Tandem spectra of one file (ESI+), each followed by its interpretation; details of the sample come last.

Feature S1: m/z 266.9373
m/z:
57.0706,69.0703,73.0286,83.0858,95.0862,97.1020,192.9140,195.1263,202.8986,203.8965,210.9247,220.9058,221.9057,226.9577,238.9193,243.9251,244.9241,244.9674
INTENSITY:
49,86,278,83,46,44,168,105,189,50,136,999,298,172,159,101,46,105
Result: Likely inorganic or metal-containing ion. Eluted at 4.6 min.

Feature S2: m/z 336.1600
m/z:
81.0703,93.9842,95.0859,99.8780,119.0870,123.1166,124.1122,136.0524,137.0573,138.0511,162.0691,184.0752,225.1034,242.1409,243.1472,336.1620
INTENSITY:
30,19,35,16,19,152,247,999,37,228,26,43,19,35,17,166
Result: Ion formula probably C15H27ClNO5+. Eluted at 4.6 min.
Peaks: 136.0524: C5H11ClNO+ | 124.1122: C8H14N+ | 123.1166: C9H15+
Structure candidates for C15H26ClNO5 [M+H]+, most likely first: CC1(C)CC(OC(=O)CCC(=O)O)CC(C)(C)N1OCCCl (in silico): 15% | something else: 85%

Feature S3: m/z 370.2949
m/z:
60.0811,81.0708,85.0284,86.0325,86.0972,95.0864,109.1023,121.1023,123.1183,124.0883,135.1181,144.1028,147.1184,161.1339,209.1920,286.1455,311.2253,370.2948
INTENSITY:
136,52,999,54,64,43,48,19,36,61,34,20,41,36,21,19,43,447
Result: Ion C21H40NO4+, likely [M]+ of C21H40NO4; structure open. Class: Fatty Acyls. Eluted at 4.6 min.
Peaks: 370.2948: C21H40NO4+ precursor | 95.0864: C7H11+ | 86.0972: C5H12N+ | 85.0284: C4H5O2+ | 81.0708: C6H9+ | 60.0811: C3H10N+

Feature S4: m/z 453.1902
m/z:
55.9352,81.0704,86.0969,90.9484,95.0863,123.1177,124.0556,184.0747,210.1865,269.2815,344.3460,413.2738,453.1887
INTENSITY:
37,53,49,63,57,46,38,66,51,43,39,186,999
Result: Low-mass fragments fit 123.1177 C9H15+, 95.0863 C7H11+, 86.0969 C5H12N+, 81.0704 C6H9+. Eluted at 4.6 min.

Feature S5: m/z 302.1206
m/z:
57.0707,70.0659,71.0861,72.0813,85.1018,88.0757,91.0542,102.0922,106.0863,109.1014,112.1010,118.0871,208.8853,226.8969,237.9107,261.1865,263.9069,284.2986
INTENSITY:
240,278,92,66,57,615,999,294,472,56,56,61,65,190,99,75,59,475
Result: Low-mass fragments fit 118.0871 C5H12NO2+, 109.1014 C8H13+, 106.0863 C4H12NO2+, 102.0922 C5H12NO+, 91.0542 C7H7+, 88.0757 C4H10NO+, 85.1018 C6H13+, 72.0813 C4H10N+, 71.0861 C5H11+, 70.0659 C4H8N+, 57.0707 C4H9+. Often a marker: 91.0542 (benzyl or tropylium), 70.0659 (proline immonium); isomers are possible. Eluted at 4.7 min.

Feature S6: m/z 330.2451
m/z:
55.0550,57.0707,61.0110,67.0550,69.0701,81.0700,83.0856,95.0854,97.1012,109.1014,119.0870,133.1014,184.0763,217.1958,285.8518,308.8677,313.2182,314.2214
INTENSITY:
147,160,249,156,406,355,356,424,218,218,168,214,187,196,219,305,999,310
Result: Precursor loses NH3 to 313.2182. Low-mass fragments fit 133.1014 C10H13+, 109.1014 C8H13+, 97.1012 C7H13+, 95.0854 C7H11+, 83.0856 C6H11+, 81.0700 C6H9+, 69.0701 C5H9+, 67.0550 C5H7+, 57.0707 C4H9+, 55.0550 C4H7+. Ranked ion formulas (unconfirmed): C18H36NO2S+ 0.30. Eluted at 4.7 min.

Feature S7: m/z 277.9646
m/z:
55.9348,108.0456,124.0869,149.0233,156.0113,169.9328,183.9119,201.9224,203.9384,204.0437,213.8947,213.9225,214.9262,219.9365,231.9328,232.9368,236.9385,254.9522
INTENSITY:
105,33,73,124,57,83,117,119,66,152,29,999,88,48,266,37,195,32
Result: Likely inorganic or metal-containing ion. Eluted at 4.7 min.

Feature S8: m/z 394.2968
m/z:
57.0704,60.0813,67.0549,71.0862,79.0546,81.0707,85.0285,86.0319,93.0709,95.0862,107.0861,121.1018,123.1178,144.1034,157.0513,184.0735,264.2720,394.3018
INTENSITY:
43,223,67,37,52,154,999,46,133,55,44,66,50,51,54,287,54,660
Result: Low-mass fragments fit 121.1018 C9H13+, 95.0862 C7H11+, 93.0709 C7H9+, 85.0285 C4H5O2+, 81.0707 C6H9+, 79.0546 C6H7+, 67.0549 C5H7+, 60.0813 C3H10N+. Often a marker: 85.0285 (the acylcarnitine marker); isomers are possible. Ranked ion formulas (unconfirmed): C23H40NO4+ 0.49. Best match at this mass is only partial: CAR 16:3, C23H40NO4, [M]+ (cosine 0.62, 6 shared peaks). Eluted at 4.7 min.

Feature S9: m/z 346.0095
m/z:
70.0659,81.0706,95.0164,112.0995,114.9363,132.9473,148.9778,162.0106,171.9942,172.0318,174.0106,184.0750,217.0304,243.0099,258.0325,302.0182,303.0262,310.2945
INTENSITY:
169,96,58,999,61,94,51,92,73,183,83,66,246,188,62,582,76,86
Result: Likely metal adduct ion. Eluted at 4.7 min.

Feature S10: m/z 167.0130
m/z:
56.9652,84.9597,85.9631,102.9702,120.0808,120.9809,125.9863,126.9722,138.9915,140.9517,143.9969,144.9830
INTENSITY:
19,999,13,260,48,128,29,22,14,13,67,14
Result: Likely inorganic or metal-containing ion. Eluted at 4.7 min.

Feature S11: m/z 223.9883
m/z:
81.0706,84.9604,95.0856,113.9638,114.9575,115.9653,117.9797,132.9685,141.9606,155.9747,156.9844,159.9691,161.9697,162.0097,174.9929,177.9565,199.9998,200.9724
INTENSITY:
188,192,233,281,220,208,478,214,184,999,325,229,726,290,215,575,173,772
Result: Likely inorganic or metal-containing ion. This scan alone may not settle the call. Eluted at 4.7 min.

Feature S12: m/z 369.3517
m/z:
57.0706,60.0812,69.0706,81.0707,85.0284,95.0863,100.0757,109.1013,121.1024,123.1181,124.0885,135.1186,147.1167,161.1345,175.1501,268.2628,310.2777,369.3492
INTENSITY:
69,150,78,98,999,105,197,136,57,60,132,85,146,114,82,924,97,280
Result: The ion is C27H45+. This scan alone may not settle the call. Much of the strong signal is not assigned to this ion. Eluted at 4.7 min.

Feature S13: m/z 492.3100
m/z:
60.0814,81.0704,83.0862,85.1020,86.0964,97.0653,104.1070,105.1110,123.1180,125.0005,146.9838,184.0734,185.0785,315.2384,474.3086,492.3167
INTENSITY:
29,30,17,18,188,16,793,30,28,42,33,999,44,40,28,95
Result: A weak lead: LPC 16:2, C24H46NO7P, [M+H]+. Eluted at 4.7 min.
Peaks: 184.0734: C5H15NO4P+ | 125.0005: C2H6O4P+ | 104.1070: C5H14NO+ | 86.0964: C5H12N+

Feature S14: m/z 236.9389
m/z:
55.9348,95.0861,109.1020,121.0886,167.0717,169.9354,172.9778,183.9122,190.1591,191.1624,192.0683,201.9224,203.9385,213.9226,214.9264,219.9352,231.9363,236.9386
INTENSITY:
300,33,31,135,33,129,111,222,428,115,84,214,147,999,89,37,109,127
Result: Reads as iron adduct ion (FeC4H7NO5S+). Eluted at 4.7 min.

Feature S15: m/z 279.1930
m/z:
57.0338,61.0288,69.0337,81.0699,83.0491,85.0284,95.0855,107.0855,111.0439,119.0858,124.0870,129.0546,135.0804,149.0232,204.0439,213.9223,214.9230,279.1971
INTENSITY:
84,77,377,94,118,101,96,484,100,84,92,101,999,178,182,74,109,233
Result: Ion formula probably C20H24N+. The selected precursor is its M+1 isotope peak. Eluted at 4.8 min.

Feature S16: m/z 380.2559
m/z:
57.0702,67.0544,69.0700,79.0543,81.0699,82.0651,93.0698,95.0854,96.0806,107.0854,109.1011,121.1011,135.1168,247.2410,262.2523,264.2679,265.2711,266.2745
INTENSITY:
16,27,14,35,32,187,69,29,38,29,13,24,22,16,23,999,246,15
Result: Likely the lipid SPBP 18:1;O2 (C18H38NO5P, [M+H]+). Eluted at 4.8 min.

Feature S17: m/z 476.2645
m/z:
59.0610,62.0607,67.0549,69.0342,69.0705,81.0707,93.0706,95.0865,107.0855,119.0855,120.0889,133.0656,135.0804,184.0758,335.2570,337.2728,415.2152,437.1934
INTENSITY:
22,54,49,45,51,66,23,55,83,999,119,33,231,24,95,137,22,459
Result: Low-mass fragments fit 119.0855 C9H11+, 107.0855 C8H11+, 95.0865 C7H11+, 81.0707 C6H9+, 69.0705 C5H9+, 62.0607 C2H8NO+. Eluted at 4.8 min.

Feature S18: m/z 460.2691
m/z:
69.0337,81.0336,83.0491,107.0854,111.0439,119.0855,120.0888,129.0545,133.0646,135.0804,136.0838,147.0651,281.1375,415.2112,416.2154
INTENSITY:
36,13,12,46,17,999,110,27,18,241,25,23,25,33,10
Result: Ion C26H38NO6+, likely [M+NH4]+ of C26H34O6; structure open. This scan alone may not settle the call. Eluted at 4.8 min.
Peaks: 135.0804: C9H11O+ | 119.0855: C9H11+ | 107.0854: C8H11+

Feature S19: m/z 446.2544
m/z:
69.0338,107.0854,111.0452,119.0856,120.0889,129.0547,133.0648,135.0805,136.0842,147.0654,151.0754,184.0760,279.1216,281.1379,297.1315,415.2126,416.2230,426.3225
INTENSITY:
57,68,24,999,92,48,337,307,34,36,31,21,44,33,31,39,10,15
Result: Ion C25H36NO6+, likely [M+NH4]+ of C25H32O6; structure open. Eluted at 4.8 min.
Peaks: 279.1216: C15H19O5+ | 135.0805: C9H11O+ | 133.0648: C9H9O+ | 129.0547: C6H9O3+ | 119.0856: C9H11+ | 107.0854: C8H11+ | 69.0338: C4H5O+
Structure candidates for C25H32O6 [M+NH4]+, most likely first: Cc1ccc(C2OC(C(O)CO)C3OC(c4ccc(C)c(C)c4)OC(C)C3O2)cc1C: 13% | Cc1ccc(C2OC3COC(c4ccc(C(C)C)cc4)OC3C(C(O)CO)O2)cc1C: 9% | Cc1ccc(C2OCC3OC(c4ccc(C(C)C)cc4)OC(C(O)CO)C3O2)cc1C: 5% | something else: 73%

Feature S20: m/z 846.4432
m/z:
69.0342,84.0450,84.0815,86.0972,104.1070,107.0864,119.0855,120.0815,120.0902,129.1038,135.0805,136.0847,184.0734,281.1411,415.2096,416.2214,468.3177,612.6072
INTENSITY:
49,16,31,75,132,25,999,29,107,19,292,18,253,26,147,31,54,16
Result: Ion formula probably C48H64NO12+. Another ion of the same compound would help confirm this. Eluted at 4.8 min.
Peaks: 468.3177: C22H46NO9+ | 415.2096: C24H31O6+ | 184.0734: C9H12O4+• | 135.0805: C9H11O+ | 119.0855: C9H11+ | 104.1070: C5H14NO+ | 86.0972: C5H12N+ | 69.0342: C4H5O+

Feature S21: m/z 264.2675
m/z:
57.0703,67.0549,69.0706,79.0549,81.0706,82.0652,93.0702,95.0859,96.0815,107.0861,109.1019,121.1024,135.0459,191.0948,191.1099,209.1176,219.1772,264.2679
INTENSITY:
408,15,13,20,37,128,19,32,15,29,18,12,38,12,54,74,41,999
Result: The ion is C18H34N+. This scan alone may not settle the call. Eluted at 4.8 min.
Peaks: 264.2679: C18H34N+ precursor | 109.1019: C8H13+ | 107.0861: C8H11+ | 95.0859: C7H11+ | 93.0702: C7H9+ | 82.0652: C5H8N+ | 81.0706: C6H9+ | 79.0549: C6H7+ | 57.0703: C4H9+

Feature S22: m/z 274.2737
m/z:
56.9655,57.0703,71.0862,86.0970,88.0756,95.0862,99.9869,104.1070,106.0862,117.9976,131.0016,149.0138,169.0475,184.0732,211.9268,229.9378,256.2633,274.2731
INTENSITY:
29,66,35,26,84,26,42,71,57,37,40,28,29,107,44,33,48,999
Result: Precursor loses H2O to 256.2633. Low-mass fragments fit 106.0862 C4H12NO2+, 104.1070 C5H14NO+, 88.0756 C4H10NO+, 86.0970 C5H12N+, 71.0862 C5H11+, 57.0703 C4H9+. Often a marker: 104.1070 (choline); isomers are possible. Eluted at 4.8 min.

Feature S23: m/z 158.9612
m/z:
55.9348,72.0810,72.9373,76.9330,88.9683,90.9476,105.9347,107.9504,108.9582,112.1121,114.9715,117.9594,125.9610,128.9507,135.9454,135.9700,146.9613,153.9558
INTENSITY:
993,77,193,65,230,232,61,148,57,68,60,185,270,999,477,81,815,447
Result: Likely inorganic or metal-containing ion. Eluted at 4.8 min.

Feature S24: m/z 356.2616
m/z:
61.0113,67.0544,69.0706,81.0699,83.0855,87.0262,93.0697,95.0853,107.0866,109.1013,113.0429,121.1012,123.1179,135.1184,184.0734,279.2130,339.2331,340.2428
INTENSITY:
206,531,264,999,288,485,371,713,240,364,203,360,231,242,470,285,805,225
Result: Ranked ion formulas (unconfirmed): C20H38NO2S+ 0.59. Top candidate: [M+H]+ of C20H37NO2S. Under C20H38NO2S+: assigned ions: 339.2331 C20H35O2S+, 279.2130 C18H31S+, 121.1012 C9H13+, 113.0429 C6H9S+, 109.1013 C8H13+, 107.0866 C8H11+, 95.0853 C7H11+, 93.0697 C7H9+, 87.0262 C4H7S+, 83.0855 C6H11+, 81.0699 C6H9+, 69.0706 C5H9+, 67.0544 C5H7+, 61.0113 C2H5S+. Eluted at 4.8 min.

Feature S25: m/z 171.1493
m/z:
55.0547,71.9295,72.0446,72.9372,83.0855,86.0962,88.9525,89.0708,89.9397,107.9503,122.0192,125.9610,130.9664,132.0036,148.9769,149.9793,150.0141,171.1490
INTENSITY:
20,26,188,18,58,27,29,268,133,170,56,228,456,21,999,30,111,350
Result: Ion formula probably C9H19N2O+. Much of the strong signal is not assigned to this ion. Eluted at 4.8 min.

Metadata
Organism: Homo sapiens
Acquired on: Q Exactive
Preparation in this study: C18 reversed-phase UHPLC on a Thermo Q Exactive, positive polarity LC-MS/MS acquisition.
Method: C18 RP-UHPLC, positive mode, Q Exactive
Material: blood plasma
Data set: ONR HumanStudy
Repository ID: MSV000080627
